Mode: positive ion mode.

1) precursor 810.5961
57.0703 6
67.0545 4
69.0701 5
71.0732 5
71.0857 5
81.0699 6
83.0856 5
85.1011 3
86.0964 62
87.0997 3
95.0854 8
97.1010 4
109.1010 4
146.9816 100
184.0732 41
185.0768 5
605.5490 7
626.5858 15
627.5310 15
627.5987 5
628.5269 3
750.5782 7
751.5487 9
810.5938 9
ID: Tentative composition C46H85NO8P+. A better scan would help confirm this. Confidence 0.83. Retention time: 576 s.
Fragment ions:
- 810.5938 precursor
- 750.5782 C44H81NO6P+ loss of C2H4O2
- 626.5858 C42H76NO2+
- 605.5490 C39H73O4+
- 184.0732 C5H15NO4P+
- 109.1010 C8H13+
- 97.1010 C7H13+
- 95.0854 C7H11+
- 86.0964 C5H12N+
- 83.0856 C6H11+
- 81.0699 C6H9+
- 71.0857 C5H11+
- 69.0701 C5H9+
- 67.0545 C5H7+
- 57.0703 C4H9+

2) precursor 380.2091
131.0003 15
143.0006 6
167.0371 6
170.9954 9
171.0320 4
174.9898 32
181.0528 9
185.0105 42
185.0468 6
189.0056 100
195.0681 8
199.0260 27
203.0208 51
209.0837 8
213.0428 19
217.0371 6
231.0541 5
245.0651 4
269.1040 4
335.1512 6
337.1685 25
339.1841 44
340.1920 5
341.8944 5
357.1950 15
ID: Reads as metal adduct ion. Confidence 0.57. Retention time: 577 s.

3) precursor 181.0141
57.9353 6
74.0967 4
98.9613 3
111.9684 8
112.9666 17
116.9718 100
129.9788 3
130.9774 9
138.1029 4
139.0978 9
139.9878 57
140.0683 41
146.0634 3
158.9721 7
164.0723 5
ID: Reads as inorganic or metal-containing ion. Confidence 0.80. Retention time: 578 s.

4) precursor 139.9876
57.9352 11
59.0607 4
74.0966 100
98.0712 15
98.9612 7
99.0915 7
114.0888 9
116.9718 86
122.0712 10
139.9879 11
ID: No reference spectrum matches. No formula scored well. Retention time: 582 s.

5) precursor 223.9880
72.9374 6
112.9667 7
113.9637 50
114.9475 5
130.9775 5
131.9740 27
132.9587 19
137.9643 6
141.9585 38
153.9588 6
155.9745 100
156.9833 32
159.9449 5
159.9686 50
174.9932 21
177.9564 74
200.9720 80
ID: Reads as inorganic or metal-containing ion. Confidence 0.80. Retention time: 585 s.

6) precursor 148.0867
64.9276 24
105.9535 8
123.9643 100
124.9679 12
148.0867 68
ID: Composition C8H10N3+; not identified further. May be an in-source fragment. Much of the strong signal is not assigned to this ion. Retention time: 586 s.

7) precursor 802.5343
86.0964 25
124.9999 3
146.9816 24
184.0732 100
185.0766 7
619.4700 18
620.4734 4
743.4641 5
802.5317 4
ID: Tentative composition C44H78NNaO8P+. Class: Glycerophospholipids. Confidence 0.87. Retention time: 586 s.
Fragment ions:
- 802.5317 precursor
- 743.4641 C41H69NaO8P+ loss of C3H9N
- 146.9816 C2H5NaO4P+
- 86.0964 C5H12N+

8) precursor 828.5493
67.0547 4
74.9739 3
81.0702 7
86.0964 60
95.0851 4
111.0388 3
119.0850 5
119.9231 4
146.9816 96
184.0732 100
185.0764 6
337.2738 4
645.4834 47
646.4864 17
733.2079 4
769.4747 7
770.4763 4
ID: Tentative composition C46H80NNaO8P+. Class: Glycerophospholipids. Confidence 0.85. Retention time: 586 s.
Fragment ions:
- 770.4763 C42H70NNaO8P+ loss of C4H10
- 769.4747 C43H71NaO8P+ loss of C3H9N
- 337.2738 C21H37O3+
- 146.9816 C2H5NaO4P+
- 119.0850 C9H11+
- 95.0851 C7H11+
- 86.0964 C5H12N+
- 81.0702 C6H9+

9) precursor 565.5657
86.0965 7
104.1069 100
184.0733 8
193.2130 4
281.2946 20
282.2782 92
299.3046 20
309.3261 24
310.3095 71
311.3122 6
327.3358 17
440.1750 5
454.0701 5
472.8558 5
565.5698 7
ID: Tentatively N-[2-(hexadecanoylamino)ethyl]octadecanamide, CCCCCCCCCCCCCCCCCC(=O)NCCNC(=O)CCCCCCCCCCCCCCC or a related isomer (C36H72N2O2, [M+H]+). Confidence 0.54. Retention time: 590 s.
Candidates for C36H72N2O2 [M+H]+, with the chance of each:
- N-[2-(hexadecanoylamino)ethyl]octadecanamide, CCCCCCCCCCCCCCCCCC(=O)NCCNC(=O)CCCCCCCCCCCCCCC: 0.54
- CCCCCCCCCCCCCCCCCC(=O)N(CCN)C(=O)CCCCCCCCCCCCCCC (in silico): 0.03
- not listed: 0.43
Fragment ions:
- 565.5698 precursor
- 327.3358 C20H43N2O+
- 310.3095 C20H40NO+
- 309.3261 C20H41N2+
- 299.3046 C18H39N2O+
- 282.2782 C18H36NO+
- 281.2946 C18H37N2+
- 104.1069 C5H14NO+
- 86.0965 C5H12N+

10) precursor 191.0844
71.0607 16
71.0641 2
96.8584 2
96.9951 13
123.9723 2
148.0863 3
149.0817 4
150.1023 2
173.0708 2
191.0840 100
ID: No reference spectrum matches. No formula scored well. Small ions: 71.0607 C3H7N2+. Retention time: 590 s.

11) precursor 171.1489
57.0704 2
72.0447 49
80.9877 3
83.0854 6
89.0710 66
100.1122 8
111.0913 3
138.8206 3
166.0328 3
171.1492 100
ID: Ion C9H19N2O+, likely [M+H]+ of C9H18N2O; structure open. Confidence 0.89. Retention time: 591 s.
Candidates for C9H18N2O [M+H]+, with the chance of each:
- 3-Cyclohexyl-1,1-dimethylurea, CN(C)C(=O)NC1CCCCC1: 0.28
- not listed: 0.72
Fragment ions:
- 171.1492 precursor
- 111.0913 C6H11N2+ loss of C3H8O
- 100.1122 C6H14N+ loss of C3H5NO
- 89.0710 C3H9N2O+ loss of C6H10
- 83.0854 C6H11+ loss of C3H8N2O
- 72.0447 C3H6NO+ loss of C6H13N

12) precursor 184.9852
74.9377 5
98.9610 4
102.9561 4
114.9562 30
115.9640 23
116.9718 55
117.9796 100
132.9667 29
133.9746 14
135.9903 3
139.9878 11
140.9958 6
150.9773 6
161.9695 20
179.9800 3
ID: Reads as inorganic or metal-containing ion. Confidence 0.80. Retention time: 593 s.

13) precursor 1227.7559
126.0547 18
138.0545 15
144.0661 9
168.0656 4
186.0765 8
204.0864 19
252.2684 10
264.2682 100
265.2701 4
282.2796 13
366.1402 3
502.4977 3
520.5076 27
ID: Tentatively CCCCCCCCCCCCCC=CC(O)C(COC1OC(CO)C(OC2OC(COC3OC(CO)C(O)C(O)C3NC(C)=O)C(O)C(OC3OC(CO)C(O)C(O)C3O)C2O)C(O)C1O)NC(=O)CCCCCCCCCCCCCCC or a related isomer (C60H110N2O23, [M+H]+). Class: Sphingolipids. Confidence 0.53. Retention time: 596 s.
Candidates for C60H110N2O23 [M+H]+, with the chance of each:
- Gb4Cer d18:1/16:0, CCCCCCCCCCCCCC=CC(O)C(COC1OC(CO)C(OC2OC(CO)C(OC3OC(CO)C(O)C(OC4OC(CO)C(O)C(O)C4NC(C)=O)C3O)C(O)C2O)C(O)C1O)NC(=O)CCCCCCCCCCCCCCC: 0.22
- iGb4Cer d18:1/16:0, CCCCCCCCCCCCCC=CC(O)C(COC1OC(CO)C(OC2OC(CO)C(O)C(OC3OC(CO)C(O)C(OC4OC(CO)C(O)C(O)C4NC(C)=O)C3O)C2O)C(O)C1O)NC(=O)CCCCCCCCCCCCCCC: 0.04
- CCCCCCCCCCCCCC=CC(O)C(COC1OC(CO)C(OC2OC(CO)C(OC3OC(CO)C(O)C(O)C3NC(C)=O)C(OC3OC(CO)C(O)C(O)C3O)C2O)C(O)C1O)NC(=O)CCCCCCCCCCCCCCC: 0.04
- CCCCCCCCCCCCCC=CC(O)C(COC1OC(CO)C(OC2OC(COC3OC(CO)C(O)C(O)C3NC(C)=O)C(O)C(OC3OC(CO)C(O)C(O)C3O)C2O)C(O)C1O)NC(=O)CCCCCCCCCCCCCCC: 0.04
- not listed: 0.66
Fragment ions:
- 282.2796 C18H36NO+
- 264.2682 C18H34N+
- 252.2684 C17H34N+
- 204.0864 C8H14NO5+
- 186.0765 C8H12NO4+
- 144.0661 C6H10NO3+
- 138.0545 C7H8NO2+
- 126.0547 C6H8NO2+

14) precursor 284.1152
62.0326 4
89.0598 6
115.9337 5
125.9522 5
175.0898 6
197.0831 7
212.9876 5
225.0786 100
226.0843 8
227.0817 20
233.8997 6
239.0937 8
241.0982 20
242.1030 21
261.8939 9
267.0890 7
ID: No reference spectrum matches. Tentative formulas, best first: C13H19ClN3O2+ (55% of fragment height). The first would be C13H18ClN3O2 as [M+H]+. Assuming C13H19ClN3O2+: fragments: 267.0890 C13H16ClN2O2+, 239.0937 C12H16ClN2O+, 225.0786 C11H14ClN2O+, 197.0831 C10H14ClN2+. Retention time: 598 s.

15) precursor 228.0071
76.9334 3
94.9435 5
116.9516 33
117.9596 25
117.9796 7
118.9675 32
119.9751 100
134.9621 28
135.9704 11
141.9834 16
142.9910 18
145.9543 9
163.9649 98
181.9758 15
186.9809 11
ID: Reads as inorganic or metal-containing ion. Confidence 0.80. Retention time: 598 s.

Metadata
Organism: Homo sapiens
Acquired on: Q Exactive
Material: serum (NIST SRM 1950)
Dose: dilution factor 1
Method: Luna 1.6 um C18 PS
Extract: 80% ethanol
Project: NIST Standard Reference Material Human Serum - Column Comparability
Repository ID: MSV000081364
